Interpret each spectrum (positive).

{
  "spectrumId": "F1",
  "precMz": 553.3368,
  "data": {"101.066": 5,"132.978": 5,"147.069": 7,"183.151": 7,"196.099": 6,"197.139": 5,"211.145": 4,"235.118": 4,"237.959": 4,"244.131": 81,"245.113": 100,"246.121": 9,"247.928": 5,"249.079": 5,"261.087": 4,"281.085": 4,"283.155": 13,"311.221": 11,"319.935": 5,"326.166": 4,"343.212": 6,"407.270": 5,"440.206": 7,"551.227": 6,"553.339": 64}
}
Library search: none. Ranked ion formulas (unconfirmed): C29H50N2O6P+ (82% of fragment height). tR 143 s.

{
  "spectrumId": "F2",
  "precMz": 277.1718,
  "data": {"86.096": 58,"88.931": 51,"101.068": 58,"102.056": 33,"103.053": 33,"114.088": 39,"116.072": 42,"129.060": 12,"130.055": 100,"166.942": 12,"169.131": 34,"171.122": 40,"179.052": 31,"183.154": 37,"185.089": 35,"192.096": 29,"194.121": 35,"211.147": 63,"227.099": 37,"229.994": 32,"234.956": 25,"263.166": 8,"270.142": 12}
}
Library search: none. No formula scored well. Fragments with one fitting formula: 116.072 C5H10NO2+, 102.056 C4H8NO2+, 86.096 C5H12N+. Possible markers: 86.096 (leucine or isoleucine immonium). tR 144 s.

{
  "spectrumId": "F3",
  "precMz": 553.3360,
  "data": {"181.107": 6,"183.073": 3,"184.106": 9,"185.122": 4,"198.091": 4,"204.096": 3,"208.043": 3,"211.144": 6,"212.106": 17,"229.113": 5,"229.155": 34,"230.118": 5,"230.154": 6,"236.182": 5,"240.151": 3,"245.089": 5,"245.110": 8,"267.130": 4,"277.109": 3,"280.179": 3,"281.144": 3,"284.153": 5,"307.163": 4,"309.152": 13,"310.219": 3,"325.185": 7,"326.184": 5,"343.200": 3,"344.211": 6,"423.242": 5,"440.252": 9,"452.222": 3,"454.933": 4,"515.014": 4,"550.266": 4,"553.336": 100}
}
Likely formula C26H44N6O7 ([M+H]+, ion C26H45N6O7+). A better scan would help confirm this. Estimated probability 0.81. tR 162 s.
Peak assignments: m/z 184.106 C8H14N3O2+; m/z 198.091 C13H12NO+; m/z 204.096 C7H14N3O4+; m/z 211.144 C11H19N2O2+; m/z 212.106 C14H14NO+; m/z 229.113 C5H17N4O6+; m/z 229.155 C11H21N2O3+; m/z 230.118 C14H16NO2+; m/z 230.154 C15H20NO+; m/z 240.151 C15H18N3+; m/z 280.179 C18H22N3+; m/z 281.144 C9H21N4O6+; m/z 284.153 C8H22N5O6+; m/z 326.184 C14H24N5O4+; m/z 423.242 C24H31N4O3+ (C2H14N2O4 lost); m/z 553.336 precursor

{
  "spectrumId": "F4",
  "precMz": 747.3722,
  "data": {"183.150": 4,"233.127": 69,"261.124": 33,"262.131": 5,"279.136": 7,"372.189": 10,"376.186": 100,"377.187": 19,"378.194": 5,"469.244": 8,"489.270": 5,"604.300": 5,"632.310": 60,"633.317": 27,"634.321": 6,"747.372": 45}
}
Likely formula C39H50N6O9 ([M+H]+, ion C39H51N6O9+). Likely class: Polypeptides. A better scan would help confirm this. Estimated probability 0.92. tR 224 s.
Peak assignments: m/z 183.150 C10H19N2O+; m/z 233.127 C13H17N2O2+; m/z 632.310 C34H42N5O7+ (C5H9NO2 lost); m/z 747.372 precursor
Chance of each structure for C39H50N6O9 [M+H]+: CC(C)CC(NC(=O)C(Cc1ccccc1)NC(=O)C1CCC(=O)N1)C(=O)N1CCCC1C(=O)NC(Cc1ccc(O)cc1)C(=O)N1CCCC1C(=O)O (in silico) (0.16); not listed (0.84)

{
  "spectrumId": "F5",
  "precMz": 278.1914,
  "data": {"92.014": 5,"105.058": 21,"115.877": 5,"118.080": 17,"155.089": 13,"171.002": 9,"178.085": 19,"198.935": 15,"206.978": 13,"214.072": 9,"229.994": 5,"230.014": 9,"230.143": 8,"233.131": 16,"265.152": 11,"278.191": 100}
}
Ion formula C20H24N+; adduct and structure open. A better scan would help confirm this. tR 256 s.

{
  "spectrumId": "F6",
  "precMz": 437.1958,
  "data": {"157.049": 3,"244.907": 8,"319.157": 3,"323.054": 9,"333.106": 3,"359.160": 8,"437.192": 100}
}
Tentative composition C24H30NaO6+. Another ion of the same compound would help confirm this. Estimated probability 0.69. tR 319 s.
Peak assignments: m/z 157.049 C7H9O4+; m/z 323.054 C16H12NaO6+ (C8H18 lost); m/z 333.106 C19H18NaO4+ (C5H12O2 lost); m/z 437.192 precursor

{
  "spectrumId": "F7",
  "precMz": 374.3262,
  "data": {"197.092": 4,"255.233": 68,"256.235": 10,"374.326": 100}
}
Tentatively bis(2-hydroxyethyl)-methyl-(2-tetradecanoyloxyethyl)azanium, CCCCCCCCCCCCCC(=O)OCC[N+](C)(CCO)CCO or a related isomer (C21H44NO4, [M]+). A better scan would help confirm this. Estimated probability 0.53. tR 336 s.
Peak assignments: m/z 255.233 C16H31O2+ (C5H13NO2 lost); m/z 374.326 precursor
Chance of each structure for C21H44NO4 [M]+: bis(2-hydroxyethyl)-methyl-(2-tetradecanoyloxyethyl)azanium, CCCCCCCCCCCCCC(=O)OCC[N+](C)(CCO)CCO (0.53); not listed (0.47)

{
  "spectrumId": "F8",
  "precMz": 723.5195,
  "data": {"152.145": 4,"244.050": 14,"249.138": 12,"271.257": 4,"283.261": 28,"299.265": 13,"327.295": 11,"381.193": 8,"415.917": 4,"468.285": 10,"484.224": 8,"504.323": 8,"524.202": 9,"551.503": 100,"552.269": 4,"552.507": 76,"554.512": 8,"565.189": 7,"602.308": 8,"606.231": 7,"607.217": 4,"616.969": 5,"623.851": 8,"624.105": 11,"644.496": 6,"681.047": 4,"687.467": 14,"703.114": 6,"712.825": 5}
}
Tentative composition C38H76O10P+. tR 367 s.
Peak assignments: m/z 283.261 C18H35O2+; m/z 551.503 C35H67O4+ (C3H9O6P lost)

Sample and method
Species: Staphylococcus aureus
MS platform: maXis
Clinical group: atopic dermatitis
Extract: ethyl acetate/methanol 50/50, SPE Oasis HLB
Material: bacterial isolate extract
Dataset: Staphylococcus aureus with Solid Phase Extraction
Tags: metabolomics, LC-MS
